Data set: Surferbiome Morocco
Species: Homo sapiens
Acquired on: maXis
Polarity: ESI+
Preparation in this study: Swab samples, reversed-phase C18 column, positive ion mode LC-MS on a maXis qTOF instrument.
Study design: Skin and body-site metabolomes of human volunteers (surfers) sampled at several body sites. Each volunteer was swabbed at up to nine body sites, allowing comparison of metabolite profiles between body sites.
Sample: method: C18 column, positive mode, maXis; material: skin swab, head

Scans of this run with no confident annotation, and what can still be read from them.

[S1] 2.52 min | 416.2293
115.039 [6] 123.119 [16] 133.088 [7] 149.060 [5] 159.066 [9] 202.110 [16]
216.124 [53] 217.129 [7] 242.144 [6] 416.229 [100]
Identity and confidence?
Fragments with one fitting formula: 123.119 C9H15+.

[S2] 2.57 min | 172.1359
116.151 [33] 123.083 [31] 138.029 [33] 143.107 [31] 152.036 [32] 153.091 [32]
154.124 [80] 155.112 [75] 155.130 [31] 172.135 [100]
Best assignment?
The ion is C9H18NO2+. A better scan would help confirm this.

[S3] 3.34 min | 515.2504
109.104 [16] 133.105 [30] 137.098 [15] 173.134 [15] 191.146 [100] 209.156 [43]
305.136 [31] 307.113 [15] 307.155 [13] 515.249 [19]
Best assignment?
Tentative composition C25H39O11+. Confidence 0.81.

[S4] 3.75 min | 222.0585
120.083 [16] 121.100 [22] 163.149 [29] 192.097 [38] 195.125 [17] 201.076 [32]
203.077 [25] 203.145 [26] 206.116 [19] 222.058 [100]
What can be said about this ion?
Tentative composition C9H13NNaO2S+. This ion alone may not settle the call.

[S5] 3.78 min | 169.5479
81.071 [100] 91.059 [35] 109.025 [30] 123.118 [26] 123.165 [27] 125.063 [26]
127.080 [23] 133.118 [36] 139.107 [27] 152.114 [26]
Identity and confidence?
No annotation.

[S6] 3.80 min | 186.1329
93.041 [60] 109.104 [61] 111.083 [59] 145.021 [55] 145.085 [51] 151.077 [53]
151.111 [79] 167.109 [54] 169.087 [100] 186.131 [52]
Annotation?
Fragments with one fitting formula: 109.104 C8H13+.

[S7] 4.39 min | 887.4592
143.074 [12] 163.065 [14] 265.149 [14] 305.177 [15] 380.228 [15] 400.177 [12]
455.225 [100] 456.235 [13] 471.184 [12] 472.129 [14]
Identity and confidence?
Tentative composition C42H72NaO18+.

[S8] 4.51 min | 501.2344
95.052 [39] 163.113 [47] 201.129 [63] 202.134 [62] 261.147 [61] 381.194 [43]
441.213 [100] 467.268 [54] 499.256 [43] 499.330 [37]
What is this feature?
Precursor loses C2H4O2 to 441.213.
